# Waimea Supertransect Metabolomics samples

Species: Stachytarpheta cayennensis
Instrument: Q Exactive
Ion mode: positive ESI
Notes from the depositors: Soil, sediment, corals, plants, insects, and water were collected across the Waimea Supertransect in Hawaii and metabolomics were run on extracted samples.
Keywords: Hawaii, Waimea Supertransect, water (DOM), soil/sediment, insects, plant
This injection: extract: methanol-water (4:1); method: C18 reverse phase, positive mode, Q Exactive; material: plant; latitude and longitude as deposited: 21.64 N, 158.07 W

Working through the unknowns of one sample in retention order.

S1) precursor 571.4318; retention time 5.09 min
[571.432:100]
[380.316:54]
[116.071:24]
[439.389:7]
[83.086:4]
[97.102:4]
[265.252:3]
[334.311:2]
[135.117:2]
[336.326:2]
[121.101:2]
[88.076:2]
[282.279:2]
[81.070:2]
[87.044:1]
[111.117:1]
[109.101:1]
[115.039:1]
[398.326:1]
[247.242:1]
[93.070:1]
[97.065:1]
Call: Precursor loses C5H8O4 to 439.389. Formula candidates: C31H59N2O7+ (97% of fragment height). Under C31H59N2O7+: main product ions: 439.389 C26H51N2O3+, 380.316 C23H42NO3+, 334.311 C22H40NO+, 265.252 C18H33O+, 116.071 C5H10NO2+, 97.102 C7H13+, 83.086 C6H11+.

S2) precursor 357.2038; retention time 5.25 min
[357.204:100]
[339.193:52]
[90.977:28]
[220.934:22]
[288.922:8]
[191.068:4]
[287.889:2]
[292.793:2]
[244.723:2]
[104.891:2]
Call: Ion formula probably C20H30NaO4+.

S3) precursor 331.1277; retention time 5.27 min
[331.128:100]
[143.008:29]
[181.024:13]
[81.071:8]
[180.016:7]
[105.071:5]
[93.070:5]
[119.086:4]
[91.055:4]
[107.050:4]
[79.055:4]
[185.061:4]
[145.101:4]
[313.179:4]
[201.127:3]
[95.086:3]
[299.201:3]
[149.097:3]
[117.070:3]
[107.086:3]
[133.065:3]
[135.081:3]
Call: By mass alone: 149.097 C10H13O+, 145.101 C11H13+, 119.086 C9H11+, 117.070 C9H9+, 107.086 C8H11+, 107.050 C7H7O+, 105.071 C8H9+, 95.086 C7H11+, 93.070 C7H9+, 91.055 C7H7+, 81.071 C6H9+, 79.055 C6H7+. Often a marker: 91.055 (benzyl or tropylium); isomers are possible.

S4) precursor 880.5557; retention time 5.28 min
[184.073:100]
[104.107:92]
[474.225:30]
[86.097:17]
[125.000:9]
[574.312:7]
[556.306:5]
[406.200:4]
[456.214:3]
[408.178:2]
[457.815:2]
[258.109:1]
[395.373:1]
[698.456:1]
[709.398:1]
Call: By mass alone: 104.107 C5H14NO+, 86.097 C5H12N+. Often a marker: 104.107 (choline); isomers are possible.

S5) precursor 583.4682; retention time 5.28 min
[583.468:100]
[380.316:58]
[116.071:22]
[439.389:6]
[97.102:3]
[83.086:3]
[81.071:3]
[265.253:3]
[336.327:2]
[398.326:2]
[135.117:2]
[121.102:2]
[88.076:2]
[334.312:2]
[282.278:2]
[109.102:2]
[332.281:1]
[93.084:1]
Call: Formula candidates: C33H63N2O6+ (93% of fragment height). Under C33H63N2O6+: fragments: 439.389 C26H51N2O3+, 380.316 C23H42NO3+, 265.253 C18H33O+, 116.071 C5H10NO2+, 97.102 C7H13+, 83.086 C6H11+, 81.071 C6H9+.

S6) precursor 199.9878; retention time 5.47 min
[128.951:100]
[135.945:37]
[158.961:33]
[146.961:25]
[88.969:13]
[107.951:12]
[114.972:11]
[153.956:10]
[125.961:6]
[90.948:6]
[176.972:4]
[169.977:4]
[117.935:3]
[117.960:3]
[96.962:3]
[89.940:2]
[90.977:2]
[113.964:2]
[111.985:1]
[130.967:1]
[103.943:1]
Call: Likely inorganic or metal-containing ion.

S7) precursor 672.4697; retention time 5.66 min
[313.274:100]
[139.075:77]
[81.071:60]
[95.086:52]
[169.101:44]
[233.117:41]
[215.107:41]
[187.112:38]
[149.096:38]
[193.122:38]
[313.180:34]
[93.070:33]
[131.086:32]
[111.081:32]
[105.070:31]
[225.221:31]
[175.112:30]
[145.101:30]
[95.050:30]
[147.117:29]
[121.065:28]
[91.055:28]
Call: By mass alone: 169.101 C13H13+, 147.117 C11H15+, 145.101 C11H13+, 131.086 C10H11+, 121.065 C8H9O+, 111.081 C7H11O+, 105.070 C8H9+, 95.086 C7H11+, 95.050 C6H7O+, 93.070 C7H9+, 91.055 C7H7+, 81.071 C6H9+. Often a marker: 91.055 (benzyl or tropylium); isomers are possible. Formula candidates: C36H66NO10+ (95% of fragment height).

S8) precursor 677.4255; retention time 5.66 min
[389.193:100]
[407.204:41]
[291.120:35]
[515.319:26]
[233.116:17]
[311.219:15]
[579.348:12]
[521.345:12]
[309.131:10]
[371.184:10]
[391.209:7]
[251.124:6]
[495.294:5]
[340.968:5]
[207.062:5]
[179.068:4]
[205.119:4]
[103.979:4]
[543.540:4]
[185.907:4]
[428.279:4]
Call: Ion formula probably C38H61O10+. This ion alone may not settle the call.

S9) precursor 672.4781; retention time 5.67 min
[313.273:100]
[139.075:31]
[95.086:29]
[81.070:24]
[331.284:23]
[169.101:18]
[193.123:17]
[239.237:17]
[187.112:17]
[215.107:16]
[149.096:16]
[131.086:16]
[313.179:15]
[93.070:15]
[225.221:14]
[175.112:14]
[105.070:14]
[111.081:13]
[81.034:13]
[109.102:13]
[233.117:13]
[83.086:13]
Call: By mass alone: 169.101 C13H13+, 131.086 C10H11+, 111.081 C7H11O+, 109.102 C8H13+, 105.070 C8H9+, 95.086 C7H11+, 93.070 C7H9+, 83.086 C6H11+, 81.070 C6H9+, 81.034 C5H5O+.

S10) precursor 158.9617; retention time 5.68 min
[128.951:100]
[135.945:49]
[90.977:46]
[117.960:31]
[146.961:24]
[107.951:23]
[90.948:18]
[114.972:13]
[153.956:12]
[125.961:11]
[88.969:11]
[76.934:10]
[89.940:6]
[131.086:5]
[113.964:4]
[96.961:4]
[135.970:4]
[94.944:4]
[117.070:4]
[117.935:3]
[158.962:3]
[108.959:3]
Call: Likely inorganic or metal-containing ion.

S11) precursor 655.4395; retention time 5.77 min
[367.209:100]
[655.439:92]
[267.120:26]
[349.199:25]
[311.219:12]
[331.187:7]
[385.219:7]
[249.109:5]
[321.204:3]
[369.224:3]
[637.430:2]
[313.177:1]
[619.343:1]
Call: Formula candidates: C31H63N2O12+ (97% of fragment height).

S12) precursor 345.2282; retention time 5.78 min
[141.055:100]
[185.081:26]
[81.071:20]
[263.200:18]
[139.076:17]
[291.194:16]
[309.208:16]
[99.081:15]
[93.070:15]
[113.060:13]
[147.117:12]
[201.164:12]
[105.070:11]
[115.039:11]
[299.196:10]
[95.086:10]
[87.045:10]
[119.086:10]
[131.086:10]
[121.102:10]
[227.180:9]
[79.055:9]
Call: Ion formula probably C18H33O6+. This ion alone may not settle the call.
Peaks:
- 79.055 C6H7+
- 81.071 C6H9+
- 87.045 C4H7O2+
- 93.070 C7H9+
- 95.086 C7H11+
- 99.081 C6H11O+
- 105.070 C8H9+
- 113.060 C6H9O2+
- 115.039 C5H7O3+
- 119.086 C9H11+
- 121.102 C9H13+
- 131.086 C10H11+
- 139.076 C8H11O2+
- 141.055 C7H9O3+
- 147.117 C11H15+
- 185.081 C9H13O4+
- 201.164 C15H21+
- 227.180 C17H23+
- 263.200 C17H27O2+
- 309.208 C18H29O4+

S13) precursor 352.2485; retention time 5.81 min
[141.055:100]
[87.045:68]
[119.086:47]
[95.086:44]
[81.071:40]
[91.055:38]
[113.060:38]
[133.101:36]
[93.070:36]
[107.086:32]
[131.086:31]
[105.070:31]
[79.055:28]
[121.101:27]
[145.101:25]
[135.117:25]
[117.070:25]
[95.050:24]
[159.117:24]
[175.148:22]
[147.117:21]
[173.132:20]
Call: Ion C20H34NO4+, likely [M+NH4]+ of C20H30O4; structure open.
Peaks:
- 79.055 C6H7+
- 81.071 C6H9+
- 87.045 C4H7O2+
- 91.055 C7H7+
- 93.070 C7H9+
- 95.050 C6H7O+
- 95.086 C7H11+
- 105.070 C8H9+
- 107.086 C8H11+
- 113.060 C6H9O2+
- 117.070 C9H9+
- 119.086 C9H11+
- 121.101 C9H13+
- 131.086 C10H11+
- 133.101 C10H13+
- 135.117 C10H15+
- 141.055 C7H9O3+
- 145.101 C11H13+
- 147.117 C11H15+
- 159.117 C12H15+
- 173.132 C13H17+
- 175.148 C13H19+

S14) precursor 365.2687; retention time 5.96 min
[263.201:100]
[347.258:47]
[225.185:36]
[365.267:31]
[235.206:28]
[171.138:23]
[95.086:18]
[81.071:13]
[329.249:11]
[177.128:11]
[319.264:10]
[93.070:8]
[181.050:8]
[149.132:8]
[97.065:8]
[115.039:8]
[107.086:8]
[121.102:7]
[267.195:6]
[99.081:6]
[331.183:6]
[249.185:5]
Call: Ion formula C22H37O4+; adduct and structure open. This scan alone may not settle the call.
Peaks:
- 81.071 C6H9+
- 93.070 C7H9+
- 95.086 C7H11+
- 97.065 C6H9O+
- 99.081 C6H11O+
- 107.086 C8H11+
- 115.039 C5H7O3+
- 121.102 C9H13+
- 149.132 C11H17+
- 171.138 C10H19O2+
- 177.128 C12H17O+
- 181.050 C9H9O4+
- 225.185 C14H25O2+
- 235.206 C16H27O+
- 249.185 C16H25O2+
- 263.201 C17H27O2+
- 319.264 C21H35O2+
- 329.249 C22H33O2+
- 347.258 C22H35O3+
- 365.267 C22H37O4+ precursor

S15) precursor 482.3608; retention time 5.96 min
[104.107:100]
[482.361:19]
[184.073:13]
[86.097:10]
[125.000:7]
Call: Probably LPC O-16:0, C24H52NO6P, as [M+H]+.
Peaks:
- 86.097 C5H12N+
- 104.107 C5H14NO+
- 125.000 C2H6O4P+
- 184.073 C5H15NO4P+
- 482.361 C24H53NO6P+ precursor

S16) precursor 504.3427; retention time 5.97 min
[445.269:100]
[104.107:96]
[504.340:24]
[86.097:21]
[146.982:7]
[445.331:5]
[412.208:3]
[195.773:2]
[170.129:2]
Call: Tentatively the lipid LPC O-16:0 (C24H52NO6P, [M+Na]+).
Peaks:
- 86.097 C5H12N+
- 104.107 C5H14NO+
- 146.982 C2H5NaO4P+
- 445.269 C21H43NaO6P+
- 504.340 C24H52NNaO6P+ precursor

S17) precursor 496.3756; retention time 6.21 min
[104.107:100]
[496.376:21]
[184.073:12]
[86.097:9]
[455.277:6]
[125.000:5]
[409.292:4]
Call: Probably LPC O-17:0, C25H54NO6P, as [M+H]+.
Peaks:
- 86.097 C5H12N+
- 104.107 C5H14NO+
- 125.000 C2H6O4P+
- 184.073 C5H15NO4P+
- 496.376 C25H55NO6P+ precursor

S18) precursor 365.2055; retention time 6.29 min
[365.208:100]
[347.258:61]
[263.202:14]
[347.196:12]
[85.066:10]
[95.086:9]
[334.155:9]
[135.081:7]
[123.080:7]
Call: Precursor loses H2O to 347.196. By mass alone: 135.081 C9H11O+, 95.086 C7H11+.

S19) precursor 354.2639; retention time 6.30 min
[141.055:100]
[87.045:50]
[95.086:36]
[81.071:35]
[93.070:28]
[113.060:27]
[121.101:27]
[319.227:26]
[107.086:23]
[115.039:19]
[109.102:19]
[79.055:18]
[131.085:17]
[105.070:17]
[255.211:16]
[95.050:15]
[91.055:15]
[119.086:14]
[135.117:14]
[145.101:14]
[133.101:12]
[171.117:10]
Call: Ion C20H36NO4+, likely [M+NH4]+ of C20H32O4; structure open.
Peaks:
- 79.055 C6H7+
- 81.071 C6H9+
- 87.045 C4H7O2+
- 91.055 C7H7+
- 93.070 C7H9+
- 95.050 C6H7O+
- 95.086 C7H11+
- 105.070 C8H9+
- 107.086 C8H11+
- 109.102 C8H13+
- 113.060 C6H9O2+
- 115.039 C5H7O3+
- 119.086 C9H11+
- 121.101 C9H13+
- 131.085 C10H11+
- 133.101 C10H13+
- 135.117 C10H15+
- 141.055 C7H9O3+
- 145.101 C11H13+
- 171.117 C13H15+
- 255.211 C19H27+
- 319.227 C20H31O3+

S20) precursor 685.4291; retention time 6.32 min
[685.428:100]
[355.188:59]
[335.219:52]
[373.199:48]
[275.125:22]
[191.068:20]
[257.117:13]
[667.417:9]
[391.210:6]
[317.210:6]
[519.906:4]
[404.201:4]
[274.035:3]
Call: Ion formula probably C38H62NaO9+.
Peaks:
- 191.068 C9H12NaO3+
- 257.117 C14H18NaO3+
- 275.125 C14H20NaO4+
- 317.210 C18H30NaO3+
- 335.219 C18H32NaO4+
- 355.188 C20H28NaO4+
- 373.199 C20H30NaO5+
- 391.210 C20H32NaO6+
- 685.428 C38H62NaO9+ precursor

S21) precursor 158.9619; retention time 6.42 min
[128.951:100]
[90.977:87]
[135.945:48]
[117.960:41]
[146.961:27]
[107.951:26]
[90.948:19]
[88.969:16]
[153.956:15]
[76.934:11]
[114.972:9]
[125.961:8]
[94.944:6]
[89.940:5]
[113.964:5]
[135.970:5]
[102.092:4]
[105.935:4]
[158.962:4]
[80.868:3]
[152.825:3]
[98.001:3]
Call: Likely inorganic or metal-containing ion.

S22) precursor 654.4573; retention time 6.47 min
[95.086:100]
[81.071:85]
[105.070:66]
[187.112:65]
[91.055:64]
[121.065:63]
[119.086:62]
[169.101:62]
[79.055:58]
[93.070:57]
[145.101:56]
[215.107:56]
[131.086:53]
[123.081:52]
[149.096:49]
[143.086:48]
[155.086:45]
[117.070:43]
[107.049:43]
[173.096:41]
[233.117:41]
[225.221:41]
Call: Ion formula probably C36H64NO9+. This ion alone may not settle the call.
Peaks:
- 79.055 C6H7+
- 81.071 C6H9+
- 91.055 C7H7+
- 93.070 C7H9+
- 95.086 C7H11+
- 105.070 C8H9+
- 107.049 C7H7O+
- 117.070 C9H9+
- 119.086 C9H11+
- 121.065 C8H9O+
- 123.081 C8H11O+
- 131.086 C10H11+
- 143.086 C11H11+
- 145.101 C11H13+
- 149.096 C10H13O+
- 155.086 C12H11+
- 169.101 C13H13+
- 173.096 C12H13O+
- 187.112 C13H15O+
- 215.107 C14H15O2+
- 225.221 C15H29O+
